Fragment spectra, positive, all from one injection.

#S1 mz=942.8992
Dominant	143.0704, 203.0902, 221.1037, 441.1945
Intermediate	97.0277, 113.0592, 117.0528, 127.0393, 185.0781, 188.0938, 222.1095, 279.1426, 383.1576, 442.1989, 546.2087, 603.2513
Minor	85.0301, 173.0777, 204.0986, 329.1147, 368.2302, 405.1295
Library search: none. No formula scored well. Small ions: 143.0704 C7H11O3+, 127.0393 C6H7O3+, 113.0592 C6H9O2+. Retention 138 s.

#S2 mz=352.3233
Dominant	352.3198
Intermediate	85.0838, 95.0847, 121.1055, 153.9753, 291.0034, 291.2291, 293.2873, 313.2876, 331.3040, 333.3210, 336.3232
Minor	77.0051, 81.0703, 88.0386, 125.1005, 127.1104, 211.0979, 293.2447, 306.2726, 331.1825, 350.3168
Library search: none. No formula scored well. Small ions: 81.0703 C6H9+. Retention 424 s.

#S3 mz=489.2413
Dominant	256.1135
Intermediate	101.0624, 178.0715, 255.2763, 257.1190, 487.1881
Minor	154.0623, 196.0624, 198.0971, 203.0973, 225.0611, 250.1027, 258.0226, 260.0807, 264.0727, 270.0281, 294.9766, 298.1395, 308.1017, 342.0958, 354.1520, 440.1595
The ion is C20H38N2NaO10+. Another ion of the same compound would help confirm this. Retention 109 s.

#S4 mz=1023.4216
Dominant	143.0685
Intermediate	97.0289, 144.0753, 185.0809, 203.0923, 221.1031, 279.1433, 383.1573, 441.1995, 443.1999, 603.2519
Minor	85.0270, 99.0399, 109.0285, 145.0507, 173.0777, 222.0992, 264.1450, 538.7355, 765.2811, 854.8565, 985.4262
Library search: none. No formula scored well. Small ions: 145.0507 C7H5N4+, 109.0285 C6H5O2+. Retention 138 s.

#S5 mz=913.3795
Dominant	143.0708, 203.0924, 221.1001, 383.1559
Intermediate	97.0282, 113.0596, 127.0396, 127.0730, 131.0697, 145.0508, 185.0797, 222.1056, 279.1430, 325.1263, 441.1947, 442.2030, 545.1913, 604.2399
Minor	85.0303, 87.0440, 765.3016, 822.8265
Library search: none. No formula scored well. Small ions: 145.0508 C7H5N4+, 131.0697 C6H11O3+, 113.0596 C6H9O2+, 97.0282 C5H5O2+, 87.0440 C4H7O2+. Retention 134 s.

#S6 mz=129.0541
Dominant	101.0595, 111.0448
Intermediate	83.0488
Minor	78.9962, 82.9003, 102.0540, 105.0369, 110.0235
Ion formula probably C6H9O3+. A better scan would help confirm this. Confidence 0.52. Retention 68 s.

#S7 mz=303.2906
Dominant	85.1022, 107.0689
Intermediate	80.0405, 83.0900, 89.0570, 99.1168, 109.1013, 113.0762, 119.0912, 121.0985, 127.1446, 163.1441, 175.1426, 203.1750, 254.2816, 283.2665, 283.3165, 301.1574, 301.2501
Ion formula probably C18H39O3+. A better scan would help confirm this. Retention 441 s.

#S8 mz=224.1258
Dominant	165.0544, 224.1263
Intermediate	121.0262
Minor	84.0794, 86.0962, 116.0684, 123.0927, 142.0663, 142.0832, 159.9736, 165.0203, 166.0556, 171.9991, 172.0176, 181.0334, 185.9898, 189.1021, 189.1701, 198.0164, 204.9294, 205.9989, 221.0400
Ion formula probably C10H19NNaO3+. Another ion of the same compound would help confirm this. Much of the strong signal is not assigned to this ion. Retention 71 s.

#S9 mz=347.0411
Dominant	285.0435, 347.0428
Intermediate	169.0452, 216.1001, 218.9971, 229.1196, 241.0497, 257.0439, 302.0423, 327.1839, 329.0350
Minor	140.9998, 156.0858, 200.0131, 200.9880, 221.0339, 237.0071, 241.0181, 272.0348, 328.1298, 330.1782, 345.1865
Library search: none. No formula scored well. Retention 65 s.

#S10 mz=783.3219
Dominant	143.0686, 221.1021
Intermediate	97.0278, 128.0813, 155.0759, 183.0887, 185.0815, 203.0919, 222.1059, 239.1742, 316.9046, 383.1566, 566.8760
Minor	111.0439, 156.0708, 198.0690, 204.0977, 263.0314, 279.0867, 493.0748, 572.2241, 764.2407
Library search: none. No formula scored well. Small ions: 128.0813 C5H10N3O+, 111.0439 C6H7O2+. Retention 33 s.

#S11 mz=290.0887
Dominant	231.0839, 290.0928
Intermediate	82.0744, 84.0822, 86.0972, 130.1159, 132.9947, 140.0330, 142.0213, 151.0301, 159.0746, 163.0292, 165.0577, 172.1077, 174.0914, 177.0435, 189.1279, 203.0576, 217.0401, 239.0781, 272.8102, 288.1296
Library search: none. No formula scored well. Small ions: 172.1077 C7H14N3O2+. Retention 108 s.

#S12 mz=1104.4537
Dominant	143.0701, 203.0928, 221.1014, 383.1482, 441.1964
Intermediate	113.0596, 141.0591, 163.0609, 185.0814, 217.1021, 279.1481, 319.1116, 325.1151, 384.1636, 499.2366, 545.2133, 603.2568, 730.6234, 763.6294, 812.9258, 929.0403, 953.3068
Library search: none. No formula scored well. Small ions: 143.0701 C7H11O3+, 113.0596 C6H9O2+. Retention 135 s.

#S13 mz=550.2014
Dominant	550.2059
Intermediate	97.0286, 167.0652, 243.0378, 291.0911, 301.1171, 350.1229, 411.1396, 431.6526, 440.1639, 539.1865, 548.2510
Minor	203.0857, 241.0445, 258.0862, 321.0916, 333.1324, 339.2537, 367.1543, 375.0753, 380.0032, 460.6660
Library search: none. No formula scored well. Small ions: 97.0286 C5H5O2+. Retention 125 s.

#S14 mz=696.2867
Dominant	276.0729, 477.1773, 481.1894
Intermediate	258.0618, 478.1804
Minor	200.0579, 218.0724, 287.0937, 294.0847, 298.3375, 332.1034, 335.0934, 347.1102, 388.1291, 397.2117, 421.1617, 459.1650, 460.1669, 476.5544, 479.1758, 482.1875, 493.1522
Fragments: 482.1875 C19H32NO13+, 481.1894 C20H33O13+, 479.1758 C20H31O13+, 460.1669 C16H30NO14+, 459.1650 C24H27O9+. Ion formula probably C33H46NO15+. Retention 49 s.

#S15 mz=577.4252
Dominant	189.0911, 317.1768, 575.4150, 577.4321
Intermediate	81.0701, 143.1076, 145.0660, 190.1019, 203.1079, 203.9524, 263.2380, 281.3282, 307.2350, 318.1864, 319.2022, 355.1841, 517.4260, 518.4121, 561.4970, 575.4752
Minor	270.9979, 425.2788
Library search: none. No formula scored well. Small ions: 81.0701 C6H9+. Retention 567 s.

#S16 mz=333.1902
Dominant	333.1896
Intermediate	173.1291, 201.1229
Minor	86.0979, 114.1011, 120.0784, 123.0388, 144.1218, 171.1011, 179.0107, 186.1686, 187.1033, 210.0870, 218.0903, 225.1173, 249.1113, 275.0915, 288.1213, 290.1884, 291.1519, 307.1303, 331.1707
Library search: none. No formula scored well. Small ions: 171.1011 C9H15O3+. Retention 162 s.

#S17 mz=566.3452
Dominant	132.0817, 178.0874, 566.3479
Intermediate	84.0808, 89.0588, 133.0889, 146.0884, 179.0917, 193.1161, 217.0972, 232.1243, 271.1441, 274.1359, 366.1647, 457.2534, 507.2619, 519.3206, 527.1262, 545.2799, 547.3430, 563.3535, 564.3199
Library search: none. No formula scored well. Small ions: 84.0808 C5H10N+. Retention 266 s.

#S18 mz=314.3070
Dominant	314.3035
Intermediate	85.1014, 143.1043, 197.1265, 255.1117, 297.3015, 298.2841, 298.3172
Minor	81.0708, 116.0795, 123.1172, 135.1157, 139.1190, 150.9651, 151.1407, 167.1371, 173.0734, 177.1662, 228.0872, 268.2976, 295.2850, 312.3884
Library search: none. No formula scored well. Small ions: 85.1014 C6H13+. Retention 424 s.

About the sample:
Organism or sample type: Homo sapiens
Acquired on: maXis impact HD
Study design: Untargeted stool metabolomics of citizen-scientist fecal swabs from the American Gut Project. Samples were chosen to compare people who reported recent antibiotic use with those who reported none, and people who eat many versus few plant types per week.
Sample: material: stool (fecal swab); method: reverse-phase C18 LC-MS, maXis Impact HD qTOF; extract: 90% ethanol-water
Dataset: American Gut Phase 1 - Metabolomics
Tags: human, stool, fecal, metabolome
